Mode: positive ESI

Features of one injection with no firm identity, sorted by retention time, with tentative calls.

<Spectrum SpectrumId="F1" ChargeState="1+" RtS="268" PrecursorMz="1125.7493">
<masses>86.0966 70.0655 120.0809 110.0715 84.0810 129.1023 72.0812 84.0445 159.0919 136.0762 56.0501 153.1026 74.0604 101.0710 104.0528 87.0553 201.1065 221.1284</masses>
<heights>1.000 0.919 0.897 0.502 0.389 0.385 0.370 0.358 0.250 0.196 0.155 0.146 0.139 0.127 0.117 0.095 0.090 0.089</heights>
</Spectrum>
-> Small ions: 120.0809 C8H10N+, 110.0715 C5H8N3+, 86.0966 C5H12N+, 84.0810 C5H10N+, 70.0655 C4H8N+. No formula scored well. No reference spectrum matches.

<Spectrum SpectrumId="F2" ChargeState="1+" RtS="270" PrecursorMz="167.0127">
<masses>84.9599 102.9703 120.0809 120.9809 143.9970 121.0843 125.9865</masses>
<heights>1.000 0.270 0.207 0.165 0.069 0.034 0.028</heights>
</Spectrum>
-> Reads as calcium adduct ion (CaC5H7N2O2+). Confidence 0.86.

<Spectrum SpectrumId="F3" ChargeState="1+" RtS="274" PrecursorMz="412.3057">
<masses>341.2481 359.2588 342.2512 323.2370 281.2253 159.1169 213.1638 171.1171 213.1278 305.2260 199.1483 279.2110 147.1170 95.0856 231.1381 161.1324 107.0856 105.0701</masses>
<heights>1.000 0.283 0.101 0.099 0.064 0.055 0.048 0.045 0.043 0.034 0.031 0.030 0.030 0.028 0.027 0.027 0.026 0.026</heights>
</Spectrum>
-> Main product ions: 359.2588 C23H35O3+, 341.2481 C23H33O2+. Tentatively Norcholic acid, CC(CC(=O)O)C1CCC2C3C(O)CC4CC(O)CCC4(C)C3CC(O)C12C (C23H38O5, [M+NH4]+). Class: Steroids and steroid derivatives. Confidence 0.53.
Ranked candidates for C23H38O5 [M+NH4]+: Norcholic acid, CC(CC(=O)O)C1CCC2C3C(O)CC4CC(O)CCC4(C)C3CC(O)C12C: 53%; CC(CCC(=O)O)C1CCC2C1C(O)CC1C2C(O)CC2CC(O)CCC21C: 8%; CC(CCC(=O)O)C1CCC2C3C(O)CC4CC(O)CCC4C3CC(O)C12C: 5%; Noravicholic acid, CC(CC(=O)O)C1C(O)CC2C3C(O)CC4CC(O)CCC4(C)C3CCC21C: 4%; CC(CCC(=O)O)C1C(O)CC2C1CCC1C2C(O)CC2CC(O)CCC21C: 4%; something else: 26%

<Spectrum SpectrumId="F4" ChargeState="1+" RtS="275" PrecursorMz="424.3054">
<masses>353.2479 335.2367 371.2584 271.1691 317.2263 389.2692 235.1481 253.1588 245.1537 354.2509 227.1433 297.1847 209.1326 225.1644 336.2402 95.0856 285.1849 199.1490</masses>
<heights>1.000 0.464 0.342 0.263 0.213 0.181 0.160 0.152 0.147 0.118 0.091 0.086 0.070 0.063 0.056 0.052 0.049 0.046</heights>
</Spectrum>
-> Neutral losses: H2O + NH3 to 389.2692. Main product ions: 353.2479 C24H33O2+, 335.2367 C24H31O+. Tentatively 7-Ketodeoxycholic acid, CC(CCC(=O)O)C1CCC2C3C(=O)CC4CC(O)CCC4(C)C3CC(O)C12C (C24H38O5, [M+NH4]+). Class: Steroids and steroid derivatives. Confidence 0.67.
Ranked candidates for C24H38O5 [M+NH4]+: 7-Ketodeoxycholic acid, CC(CCC(=O)O)C1CCC2C3C(=O)CC4CC(O)CCC4(C)C3CC(O)C12C: 67%; something else: 33%

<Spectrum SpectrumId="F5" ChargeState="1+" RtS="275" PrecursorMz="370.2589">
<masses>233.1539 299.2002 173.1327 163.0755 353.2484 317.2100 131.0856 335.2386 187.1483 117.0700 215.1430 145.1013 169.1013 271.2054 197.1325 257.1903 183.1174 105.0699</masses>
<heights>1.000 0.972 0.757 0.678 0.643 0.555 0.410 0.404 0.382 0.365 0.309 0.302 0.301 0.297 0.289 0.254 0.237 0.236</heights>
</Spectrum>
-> Peaks explained: 299.2002 C20H27O2+, 187.1483 C14H19+, 173.1327 C13H17+, 163.0755 C10H11O2+, 131.0856 C10H11+, 117.0700 C9H9+. The ion is C20H36NO5+. Class: Fatty Acyls. Confidence 1.00.

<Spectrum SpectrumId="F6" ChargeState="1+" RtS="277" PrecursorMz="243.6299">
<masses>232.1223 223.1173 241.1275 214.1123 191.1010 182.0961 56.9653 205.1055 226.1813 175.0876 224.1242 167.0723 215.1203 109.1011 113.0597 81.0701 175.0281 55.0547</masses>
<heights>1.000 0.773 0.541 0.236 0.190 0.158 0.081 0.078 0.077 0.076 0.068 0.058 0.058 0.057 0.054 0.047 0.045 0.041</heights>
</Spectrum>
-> No formula scored well. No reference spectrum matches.

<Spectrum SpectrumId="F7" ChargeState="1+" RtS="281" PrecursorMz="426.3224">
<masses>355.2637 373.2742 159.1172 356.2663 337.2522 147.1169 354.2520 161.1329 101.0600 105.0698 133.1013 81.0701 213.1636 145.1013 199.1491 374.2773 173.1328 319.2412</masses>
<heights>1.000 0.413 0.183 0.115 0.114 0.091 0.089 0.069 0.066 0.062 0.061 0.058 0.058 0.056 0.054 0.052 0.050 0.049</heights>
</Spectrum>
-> Peaks explained: 373.2742 C24H37O3+, 355.2637 C24H35O2+, 337.2522 C24H33O+, 161.1329 C12H17+, 159.1172 C12H15+, 147.1169 C11H15+. Likely Muricholic acid, CC(CCC(=O)O)C1CCC2C3C(O)C(O)C4CC(O)CCC4(C)C3CCC12C (C24H40O5, [M+NH4]+). Class: Steroids and steroid derivatives. Confidence 0.72.
Ranked candidates for C24H40O5 [M+NH4]+: Muricholic acid, CC(CCC(=O)O)C1CCC2C3C(O)C(O)C4CC(O)CCC4(C)C3CCC12C: 72%; CC(CCC(=O)O)C1CCC2C3C(O)CC4CC(O)CCC4(C)C3C(O)CC12C: 5%; something else: 23%

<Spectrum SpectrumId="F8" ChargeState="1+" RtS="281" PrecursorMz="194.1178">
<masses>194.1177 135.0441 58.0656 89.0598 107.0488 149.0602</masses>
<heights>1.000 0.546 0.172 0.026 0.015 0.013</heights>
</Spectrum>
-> Neutral losses: C3H9N to 135.0441. Assigned ions: 135.0441 C8H7O2+, 58.0656 C3H8N+. Tentatively (4-carboxyphenyl)methyl-trimethylazanium, C[N+](C)(C)Cc1ccc(C(=O)O)cc1 (C11H16NO2, [M]+). Confidence 0.58.
Ranked candidates for C11H16NO2 [M]+: (4-carboxyphenyl)methyl-trimethylazanium, C[N+](C)(C)Cc1ccc(C(=O)O)cc1: 58%; (3-carboxyphenyl)methyl-trimethylazanium, C[N+](C)(C)Cc1cccc(C(=O)O)c1: 6%; something else: 36%

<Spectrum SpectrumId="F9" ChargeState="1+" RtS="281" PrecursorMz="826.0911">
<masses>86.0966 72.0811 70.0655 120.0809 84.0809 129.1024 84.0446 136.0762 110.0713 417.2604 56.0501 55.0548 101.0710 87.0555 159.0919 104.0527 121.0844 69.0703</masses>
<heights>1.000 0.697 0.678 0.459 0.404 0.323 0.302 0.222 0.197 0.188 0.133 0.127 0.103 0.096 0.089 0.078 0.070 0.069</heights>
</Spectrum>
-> Small ions: 120.0809 C8H10N+, 86.0966 C5H12N+, 84.0809 C5H10N+, 72.0811 C4H10N+, 70.0655 C4H8N+. No formula scored well. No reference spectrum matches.

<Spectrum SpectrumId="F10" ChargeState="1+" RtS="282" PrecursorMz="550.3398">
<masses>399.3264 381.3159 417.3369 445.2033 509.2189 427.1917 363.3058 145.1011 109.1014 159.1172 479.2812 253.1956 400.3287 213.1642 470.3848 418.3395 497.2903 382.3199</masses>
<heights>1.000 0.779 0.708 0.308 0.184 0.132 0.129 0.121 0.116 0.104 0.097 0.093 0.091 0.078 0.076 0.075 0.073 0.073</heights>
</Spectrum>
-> The ion is C27H52NO8S+. This scan alone may not settle the call.

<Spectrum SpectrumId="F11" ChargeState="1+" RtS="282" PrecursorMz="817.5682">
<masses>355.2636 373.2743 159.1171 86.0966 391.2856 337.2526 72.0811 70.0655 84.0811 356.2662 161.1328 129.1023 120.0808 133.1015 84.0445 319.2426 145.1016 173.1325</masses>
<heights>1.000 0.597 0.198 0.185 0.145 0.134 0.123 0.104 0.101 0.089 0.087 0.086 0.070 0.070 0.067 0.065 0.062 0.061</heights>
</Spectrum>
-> Small ions: 159.1171 C12H15+, 86.0966 C5H12N+, 84.0811 C5H10N+, 72.0811 C4H10N+, 70.0655 C4H8N+. No formula scored well. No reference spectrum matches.

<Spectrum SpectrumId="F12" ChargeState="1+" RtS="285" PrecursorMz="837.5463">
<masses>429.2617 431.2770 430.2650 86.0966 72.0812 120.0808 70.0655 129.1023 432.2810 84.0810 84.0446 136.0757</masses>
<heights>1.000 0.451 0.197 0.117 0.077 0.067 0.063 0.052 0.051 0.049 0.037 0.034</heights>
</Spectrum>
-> Small ions: 129.1023 C6H13N2O+, 120.0808 C8H10N+, 86.0966 C5H12N+, 72.0812 C4H10N+, 70.0655 C4H8N+. No formula scored well. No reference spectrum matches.

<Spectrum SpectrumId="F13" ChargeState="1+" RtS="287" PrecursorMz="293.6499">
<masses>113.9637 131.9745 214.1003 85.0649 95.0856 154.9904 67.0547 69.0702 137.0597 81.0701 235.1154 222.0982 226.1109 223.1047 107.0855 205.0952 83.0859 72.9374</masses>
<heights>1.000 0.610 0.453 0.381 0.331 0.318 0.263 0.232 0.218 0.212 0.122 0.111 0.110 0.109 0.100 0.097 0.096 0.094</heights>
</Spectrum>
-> Small ions: 85.0649 C5H9O+, 83.0859 C6H11+, 81.0701 C6H9+, 69.0702 C5H9+, 67.0547 C5H7+. No formula scored well. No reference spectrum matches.

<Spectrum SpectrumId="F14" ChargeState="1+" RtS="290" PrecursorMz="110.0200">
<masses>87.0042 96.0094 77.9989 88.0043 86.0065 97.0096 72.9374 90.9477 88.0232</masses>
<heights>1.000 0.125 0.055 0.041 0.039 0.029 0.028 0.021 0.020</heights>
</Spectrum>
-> Reads as magnesium adduct ion (MgC2H4N3O+). This scan alone may not settle the call. Confidence 0.90.

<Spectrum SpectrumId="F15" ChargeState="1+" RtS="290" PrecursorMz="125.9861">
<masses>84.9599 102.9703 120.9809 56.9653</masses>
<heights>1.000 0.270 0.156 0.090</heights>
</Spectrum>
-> Reads as calcium adduct ion (CaC3H4NO2+). Confidence 0.65.

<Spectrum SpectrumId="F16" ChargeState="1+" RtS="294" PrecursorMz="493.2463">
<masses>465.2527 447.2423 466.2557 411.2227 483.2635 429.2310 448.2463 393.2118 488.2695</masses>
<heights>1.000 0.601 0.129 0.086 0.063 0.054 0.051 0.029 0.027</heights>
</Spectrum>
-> Neutral losses: CO to 465.2527, CH2O2 to 447.2423. No formula scored well. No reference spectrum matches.

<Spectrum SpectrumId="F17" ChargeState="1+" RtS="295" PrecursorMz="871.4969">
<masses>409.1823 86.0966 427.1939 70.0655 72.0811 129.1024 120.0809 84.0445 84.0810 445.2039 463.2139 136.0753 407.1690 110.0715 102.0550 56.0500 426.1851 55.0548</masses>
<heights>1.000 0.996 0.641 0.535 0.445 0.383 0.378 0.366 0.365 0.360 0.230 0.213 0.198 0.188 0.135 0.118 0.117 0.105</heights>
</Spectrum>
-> Small ions: 129.1024 C6H13N2O+, 120.0809 C8H10N+, 86.0966 C5H12N+, 72.0811 C4H10N+, 70.0655 C4H8N+. No formula scored well. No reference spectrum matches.

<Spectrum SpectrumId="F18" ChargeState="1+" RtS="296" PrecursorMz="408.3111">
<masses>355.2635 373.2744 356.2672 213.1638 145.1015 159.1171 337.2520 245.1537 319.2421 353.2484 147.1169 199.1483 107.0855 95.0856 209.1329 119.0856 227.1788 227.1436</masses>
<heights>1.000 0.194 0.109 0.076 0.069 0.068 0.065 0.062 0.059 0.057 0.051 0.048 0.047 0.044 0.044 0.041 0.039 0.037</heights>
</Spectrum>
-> Neutral losses: H2O + NH3 to 373.2744. Main product ions: 373.2744 C24H37O3+, 355.2635 C24H35O2+, 337.2520 C24H33O+, 213.1638 C16H21+, 159.1171 C12H15+, 145.1015 C11H13+. [M+NH4]+ of C24H38O4; a weak lead is 7alpha-hydroxy-3-oxo-5beta-cholan-24-oate, CC(CCC(=O)O)C1CCC2C3C(O)CC4CC(=O)CCC4(C)C3CCC12C or something close to it. Class: Steroids and steroid derivatives. Confidence 0.68.
Ranked candidates for C24H38O4 [M+NH4]+: Apocholic acid, CC(CCC(=O)O)C1CCC2=C3CCC4CC(O)CCC4(C)C3CC(O)C21C: 30%; 7alpha-hydroxy-3-oxo-5beta-cholan-24-oate, CC(CCC(=O)O)C1CCC2C3C(O)CC4CC(=O)CCC4(C)C3CCC12C: 12%; something else: 58%

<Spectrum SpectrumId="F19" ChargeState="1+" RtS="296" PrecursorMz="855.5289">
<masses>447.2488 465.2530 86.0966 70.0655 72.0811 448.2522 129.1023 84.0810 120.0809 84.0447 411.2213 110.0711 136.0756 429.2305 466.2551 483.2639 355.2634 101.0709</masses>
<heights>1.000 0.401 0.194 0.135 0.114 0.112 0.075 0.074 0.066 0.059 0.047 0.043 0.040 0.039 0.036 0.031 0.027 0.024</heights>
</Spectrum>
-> Small ions: 129.1023 C6H13N2O+, 86.0966 C5H12N+, 84.0810 C5H10N+, 72.0811 C4H10N+, 70.0655 C4H8N+. No formula scored well. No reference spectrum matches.

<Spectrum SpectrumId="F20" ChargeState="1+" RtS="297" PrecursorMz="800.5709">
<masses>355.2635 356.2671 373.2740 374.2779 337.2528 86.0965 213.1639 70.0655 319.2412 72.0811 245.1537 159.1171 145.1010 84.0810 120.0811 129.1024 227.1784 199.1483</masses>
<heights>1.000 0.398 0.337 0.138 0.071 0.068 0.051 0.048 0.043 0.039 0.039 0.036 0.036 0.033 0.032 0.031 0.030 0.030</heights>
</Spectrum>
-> Ion formula probably C40H82NO14+. The call may need more than this one scan. Confidence 0.62.
Ranked candidates for C40H78O14 [M+NH4]+: CCCCCCCCCCCCCCCC(=O)OCCOCCOCCOCCOCCOCCOCCOCCOCCOCCOCCOC(C)=O: 24%; CCCCCCCCCCCCCCCC(=O)OCCOCCOCCOCCOCCOCCOCCOCCOCCOCCOCCC(=O)OC: 5%; something else: 71%

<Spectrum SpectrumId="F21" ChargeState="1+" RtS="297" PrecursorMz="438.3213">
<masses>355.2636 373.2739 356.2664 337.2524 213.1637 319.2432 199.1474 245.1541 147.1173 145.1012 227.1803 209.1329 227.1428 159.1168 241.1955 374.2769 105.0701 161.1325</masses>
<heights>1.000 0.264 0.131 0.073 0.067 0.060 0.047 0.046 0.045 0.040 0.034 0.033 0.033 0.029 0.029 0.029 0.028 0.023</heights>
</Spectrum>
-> Ion formula probably C25H44NO5+. Confidence 0.59.

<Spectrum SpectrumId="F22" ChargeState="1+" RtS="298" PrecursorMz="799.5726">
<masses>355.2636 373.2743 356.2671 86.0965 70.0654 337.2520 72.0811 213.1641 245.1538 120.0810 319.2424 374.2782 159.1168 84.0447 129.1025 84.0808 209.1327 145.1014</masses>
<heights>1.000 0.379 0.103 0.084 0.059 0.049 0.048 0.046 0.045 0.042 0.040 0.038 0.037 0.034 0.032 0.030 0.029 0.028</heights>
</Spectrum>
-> Ion formula probably C48H79O9+. This ion alone may not settle the call. Confidence 0.71.

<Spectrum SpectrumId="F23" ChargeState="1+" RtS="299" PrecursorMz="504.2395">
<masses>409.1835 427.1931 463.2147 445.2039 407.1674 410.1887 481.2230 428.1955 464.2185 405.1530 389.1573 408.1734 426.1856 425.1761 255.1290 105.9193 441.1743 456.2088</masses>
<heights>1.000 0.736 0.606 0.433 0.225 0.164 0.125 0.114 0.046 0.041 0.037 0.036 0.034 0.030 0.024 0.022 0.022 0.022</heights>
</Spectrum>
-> Ion formula probably C25H39NNaO6S+. This ion alone may not settle the call. Confidence 0.72.

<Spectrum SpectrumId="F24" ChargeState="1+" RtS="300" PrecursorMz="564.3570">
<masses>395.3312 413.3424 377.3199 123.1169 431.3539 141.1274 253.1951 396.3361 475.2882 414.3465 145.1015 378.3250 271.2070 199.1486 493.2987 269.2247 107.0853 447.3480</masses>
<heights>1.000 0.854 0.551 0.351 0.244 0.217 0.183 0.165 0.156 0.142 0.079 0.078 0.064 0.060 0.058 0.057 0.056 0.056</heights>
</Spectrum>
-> Fragment formulas: 475.2882 C28H43O4S+, 271.2070 C19H27O+, 253.1951 C19H25+, 145.1015 C11H13+, 141.1274 C9H17O+, 123.1169 C9H15+. C28H54NO8S+; most likely C28H50O8S as [M+NH4]+. No structure assigned.

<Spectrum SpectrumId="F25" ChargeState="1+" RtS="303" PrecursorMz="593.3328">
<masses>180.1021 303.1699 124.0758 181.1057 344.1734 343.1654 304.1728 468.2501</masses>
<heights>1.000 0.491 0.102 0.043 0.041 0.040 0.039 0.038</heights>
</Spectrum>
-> Fragment formulas: 303.1699 C17H23N2O3+, 180.1021 C10H14NO2+, 124.0758 C7H10NO+. Likely Urobilinogen, CCC1=C(C)C(Cc2[nH]c(Cc3[nH]c(CC4NC(=O)C(C)=C4CC)c(C)c3CCC(=O)O)c(CCC(=O)O)c2C)NC1=O (C33H44N4O6, [M+H]+). Class: Tetrapyrroles and derivatives. Confidence 0.70.
Ranked candidates for C33H44N4O6 [M+H]+: Urobilinogen, CCC1=C(C)C(Cc2[nH]c(Cc3[nH]c(CC4NC(=O)C(C)=C4CC)c(C)c3CCC(=O)O)c(CCC(=O)O)c2C)NC1=O: 70%; CCC1=C(C)C(Cc2[nH]c(Cc3[nH]c(CC4NC(=O)C(CC)=C4C)c(C)c3CCC(=O)O)c(CCC(=O)O)c2C)NC1=O: 6%; something else: 24%
